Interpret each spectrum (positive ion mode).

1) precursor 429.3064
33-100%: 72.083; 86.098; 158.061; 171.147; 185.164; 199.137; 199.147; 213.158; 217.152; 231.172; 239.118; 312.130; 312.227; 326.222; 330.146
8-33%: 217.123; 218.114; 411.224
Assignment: Best ion formula, uncertain: C21H41N4O5+. Retention time: 673 s.

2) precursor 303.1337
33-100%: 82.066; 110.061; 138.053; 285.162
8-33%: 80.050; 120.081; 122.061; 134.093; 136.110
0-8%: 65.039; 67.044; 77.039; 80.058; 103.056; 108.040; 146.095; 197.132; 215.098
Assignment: Likely formula C16H18N2O4 ([M+H]+, ion C16H19N2O4+). Class: Carboxylic acids and derivatives. Retention time: 666 s.
Fragment ions: 197.132 = C15H17+ (loss of CH2N2O4); 122.061 = C7H8NO+ (loss of C9H11NO3); 120.081 = C8H10N+ (loss of C8H9NO4); 110.061 = C6H8NO+ (loss of C10H11NO3); 82.066 = C5H8N+; 80.050 = C5H6N+; 77.039 = C6H5+; 65.039 = C5H5+

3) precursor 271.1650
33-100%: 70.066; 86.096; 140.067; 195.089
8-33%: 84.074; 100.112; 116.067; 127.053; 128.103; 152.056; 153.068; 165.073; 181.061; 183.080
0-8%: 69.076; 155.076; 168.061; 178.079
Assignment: Likely formula C13H22N2O4 ([M+H]+, ion C13H23N2O4+). Class: Carboxylic acids and derivatives. Retention time: 670 s.
Fragment ions: 195.089 = C10H13NO3+•; 100.112 = C6H14N+ (loss of C7H9NO4); 86.096 = C5H12N+ (loss of C8H11NO4); 70.066 = C4H8N+

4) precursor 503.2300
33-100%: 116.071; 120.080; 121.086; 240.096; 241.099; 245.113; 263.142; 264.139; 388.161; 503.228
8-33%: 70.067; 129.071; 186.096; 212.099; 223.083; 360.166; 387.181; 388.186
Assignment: Best ion formula, uncertain: C24H32N5O7+. What was isolated is the M+1 isotope of that ion. Retention time: 665 s.

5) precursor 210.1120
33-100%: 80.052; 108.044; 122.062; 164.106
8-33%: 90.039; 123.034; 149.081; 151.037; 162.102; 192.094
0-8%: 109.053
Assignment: Likely formula C11H15NO3 ([M+H]+, ion C11H16NO3+). Retention time: 666 s.
Fragment ions: 164.106 = C10H14NO+ (loss of CH2O2); 108.044 = C6H6NO+ (loss of C5H10O2)

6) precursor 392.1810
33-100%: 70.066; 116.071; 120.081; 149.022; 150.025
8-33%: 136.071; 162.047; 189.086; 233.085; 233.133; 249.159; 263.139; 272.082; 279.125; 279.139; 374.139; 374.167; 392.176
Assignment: Best ion formula, uncertain: C19H26N3O6+. This spectrum alone may not be enough to confirm it. Retention time: 666 s.
Structure candidates for C19H25N3O6 [M+H]+, most likely first: CC(C)CC1NC(=O)C(CC(=O)NC(Cc2ccc(O)cc2)C(=O)O)NC1=O (in silico), p=0.14; something else, p=0.86
Fragment ions: 279.139 = C17H17N3O+•; 279.125 = C15H19O5+ (loss of C4H7N3O); 263.139 = C14H19N2O3+ (loss of C5H7NO3); 249.159 = C14H21N2O2+ (loss of C5H5NO4); 233.133 = C18H17+ (loss of CH9N3O6); 233.085 = C16H11NO+•; 136.071 = C3H10N3O3+; 120.081 = C8H10N+; 116.071 = C5H10NO2+; 70.066 = C4H8N+

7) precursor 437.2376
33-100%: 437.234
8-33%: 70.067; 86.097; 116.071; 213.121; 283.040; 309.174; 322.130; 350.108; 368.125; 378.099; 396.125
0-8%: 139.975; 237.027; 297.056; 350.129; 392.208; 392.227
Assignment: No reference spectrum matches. No confident formula. Fragments with one fitting formula: 116.071 C5H10NO2+, 86.097 C5H12N+. Retention time: 668 s.

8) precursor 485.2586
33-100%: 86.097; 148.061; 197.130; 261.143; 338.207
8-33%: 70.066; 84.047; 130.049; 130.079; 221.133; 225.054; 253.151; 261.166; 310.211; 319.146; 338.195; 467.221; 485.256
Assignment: Best ion formula, uncertain: C22H37N4O8+. Retention time: 665 s.
Fragment ions: 485.256 = C22H37N4O8+ (precursor); 338.207 = C17H28N3O4+ (loss of C5H9NO4); 261.166 = C20H21+; 253.151 = C8H21N4O5+; 221.133 = C17H17+; 197.130 = C10H17N2O2+; 148.061 = C5H10NO4+; 130.079 = C10H10+•; 130.049 = C5H8NO3+; 86.097 = C5H12N+; 70.066 = C4H8N+

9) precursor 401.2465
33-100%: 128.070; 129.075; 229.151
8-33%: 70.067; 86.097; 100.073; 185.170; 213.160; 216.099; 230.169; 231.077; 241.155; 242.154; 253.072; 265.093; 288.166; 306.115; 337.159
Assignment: Best ion formula, uncertain: C19H34N3O6+. What was isolated is the M+1 isotope of that ion. Retention time: 671 s.

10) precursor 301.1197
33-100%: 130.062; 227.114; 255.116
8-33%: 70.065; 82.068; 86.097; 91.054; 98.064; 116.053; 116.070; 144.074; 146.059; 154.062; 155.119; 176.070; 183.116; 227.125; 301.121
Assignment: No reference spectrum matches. No confident formula. Precursor loses CH2O2 to 255.116. Fragments with one fitting formula: 116.070 C5H10NO2+, 86.097 C5H12N+, 70.065 C4H8N+. Retention time: 674 s.

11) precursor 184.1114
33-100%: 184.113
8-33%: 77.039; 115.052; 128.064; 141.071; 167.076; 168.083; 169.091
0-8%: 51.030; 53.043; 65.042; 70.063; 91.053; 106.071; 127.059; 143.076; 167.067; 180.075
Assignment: Ion formula C13H14N+; adduct and structure open. This scan alone may not settle the call. Retention time: 666 s.

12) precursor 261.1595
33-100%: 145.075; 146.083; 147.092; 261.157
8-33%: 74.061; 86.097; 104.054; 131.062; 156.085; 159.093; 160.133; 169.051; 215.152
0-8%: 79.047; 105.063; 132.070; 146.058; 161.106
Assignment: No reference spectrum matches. No confident formula. Fragments with one fitting formula: 147.092 C9H11N2+, 86.097 C5H12N+. Retention time: 668 s.

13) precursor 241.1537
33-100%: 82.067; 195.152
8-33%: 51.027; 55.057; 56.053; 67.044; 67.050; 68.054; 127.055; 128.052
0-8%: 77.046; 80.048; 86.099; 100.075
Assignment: Best ion formula, uncertain: C12H21N2O3+. Much of the strong signal is not assigned to this ion. Retention time: 671 s.

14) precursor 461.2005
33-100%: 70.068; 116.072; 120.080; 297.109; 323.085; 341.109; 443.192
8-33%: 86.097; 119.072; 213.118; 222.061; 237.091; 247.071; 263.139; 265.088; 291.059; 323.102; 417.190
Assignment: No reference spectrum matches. No confident formula. Precursor loses H2O to 443.192. Fragments with one fitting formula: 120.080 C8H10N+, 86.097 C5H12N+. Retention time: 665 s.

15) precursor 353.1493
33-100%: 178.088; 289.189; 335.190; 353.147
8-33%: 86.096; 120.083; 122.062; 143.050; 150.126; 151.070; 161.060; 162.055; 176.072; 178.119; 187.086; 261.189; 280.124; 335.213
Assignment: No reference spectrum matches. No confident formula. Fragments with one fitting formula: 86.096 C5H12N+. Retention time: 671 s.

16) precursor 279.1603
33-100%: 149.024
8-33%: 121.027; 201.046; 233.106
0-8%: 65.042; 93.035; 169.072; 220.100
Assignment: Likely formula C16H22O4 ([M+H]+, ion C16H23O4+). Class: Benzene and substituted derivatives. Retention time: 673 s.
Structure candidates for C16H22O4 [M+H]+, most likely first: Octyl hydrogen phthalate, CCCCCCCCOC(=O)c1ccccc1C(=O)O, p=0.46; Dibutyl phthalate, CCCCOC(=O)c1ccccc1C(=O)OCCCC, p=0.08; 2-(2-methylheptoxycarbonyl)benzoic acid, CCCCCC(C)COC(=O)c1ccccc1C(=O)O, p=0.05; Diisobutyl phthalate, CC(C)COC(=O)c1ccccc1C(=O)OCC(C)C, p=0.05; something else, p=0.36
Fragment ions: 149.024 = C8H5O3+ (loss of C8H18O)

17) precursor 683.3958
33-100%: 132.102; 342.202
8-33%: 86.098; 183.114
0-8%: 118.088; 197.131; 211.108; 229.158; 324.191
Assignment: Ion formula C32H55N6O10+; adduct and structure open. This scan alone may not settle the call. Retention time: 667 s.
Fragment ions: 342.202 = C16H28N3O5+; 211.108 = C10H15N2O3+; 183.114 = C9H15N2O2+; 132.102 = C6H14NO2+

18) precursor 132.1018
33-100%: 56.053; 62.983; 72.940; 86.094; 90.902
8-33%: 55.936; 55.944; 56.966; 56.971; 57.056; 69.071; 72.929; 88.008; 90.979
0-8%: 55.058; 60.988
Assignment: Ion formula C6H14NO2+; adduct and structure open. Much of the strong signal is not assigned to this ion. Retention time: 669 s.

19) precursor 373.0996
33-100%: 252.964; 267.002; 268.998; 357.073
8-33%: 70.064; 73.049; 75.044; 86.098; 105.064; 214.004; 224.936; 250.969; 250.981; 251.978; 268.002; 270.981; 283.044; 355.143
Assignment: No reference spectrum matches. No confident formula. Fragments with one fitting formula: 75.044 C3H7O2+, 70.064 C4H8N+. Retention time: 671 s.

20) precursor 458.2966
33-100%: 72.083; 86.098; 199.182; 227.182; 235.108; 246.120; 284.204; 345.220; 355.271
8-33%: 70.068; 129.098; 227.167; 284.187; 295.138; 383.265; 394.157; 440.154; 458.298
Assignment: Best ion formula, uncertain: C21H40N5O6+. Retention time: 673 s.
Fragment ions: 458.298 = C21H40N5O6+ (precursor); 383.265 = C19H35N4O4+ (loss of C2H5NO2); 355.271 = C18H35N4O3+ (loss of C3H5NO3); 345.220 = C20H29N2O3+ (loss of CH11N3O3); 284.187 = C15H26NO4+ (loss of C6H14N4O2); 246.120 = C8H16N5O4+; 235.108 = C12H15N2O3+; 227.167 = C16H21N+•; 199.182 = C11H23N2O+

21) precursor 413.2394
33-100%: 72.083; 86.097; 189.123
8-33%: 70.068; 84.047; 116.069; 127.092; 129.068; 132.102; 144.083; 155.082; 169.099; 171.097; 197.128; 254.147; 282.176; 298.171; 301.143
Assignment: Best ion formula, uncertain: C19H33N4O6+. Retention time: 670 s.
Fragment ions: 197.128 = C10H17N2O2+; 189.123 = C8H17N2O3+; 155.082 = C7H11N2O2+; 132.102 = C6H14NO2+; 86.097 = C5H12N+

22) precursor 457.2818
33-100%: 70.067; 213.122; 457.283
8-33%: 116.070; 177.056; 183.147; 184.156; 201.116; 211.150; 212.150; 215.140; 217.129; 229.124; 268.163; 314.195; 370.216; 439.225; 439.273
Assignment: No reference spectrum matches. No confident formula. Precursor loses H2O to 439.273. Fragments with one fitting formula: 116.070 C5H10NO2+. Retention time: 666 s.

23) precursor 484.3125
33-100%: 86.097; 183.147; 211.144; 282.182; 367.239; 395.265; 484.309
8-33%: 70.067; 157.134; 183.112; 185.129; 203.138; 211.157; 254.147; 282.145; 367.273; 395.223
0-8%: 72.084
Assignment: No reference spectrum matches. No confident formula. Fragments with one fitting formula: 86.097 C5H12N+. Retention time: 673 s.

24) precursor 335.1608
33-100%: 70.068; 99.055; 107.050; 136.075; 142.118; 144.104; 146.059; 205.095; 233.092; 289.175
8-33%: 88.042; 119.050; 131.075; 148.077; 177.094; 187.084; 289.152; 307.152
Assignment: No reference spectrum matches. No confident formula. Fragments with one fitting formula: 107.050 C7H7O+, 99.055 C4H7N2O+. Retention time: 671 s.

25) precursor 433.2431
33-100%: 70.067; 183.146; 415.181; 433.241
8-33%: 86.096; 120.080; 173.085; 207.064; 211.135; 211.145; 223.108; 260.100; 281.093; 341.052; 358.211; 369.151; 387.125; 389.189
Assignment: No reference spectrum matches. No confident formula. Precursor loses C2H5NO2 to 358.211. Fragments with one fitting formula: 86.096 C5H12N+. Retention time: 671 s.

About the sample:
Source given for the study: vinegar
Mass spectrometer: Agilent 5977B,  TripleTOF5600
Sample metadata: material: commercial vinegar
Dataset: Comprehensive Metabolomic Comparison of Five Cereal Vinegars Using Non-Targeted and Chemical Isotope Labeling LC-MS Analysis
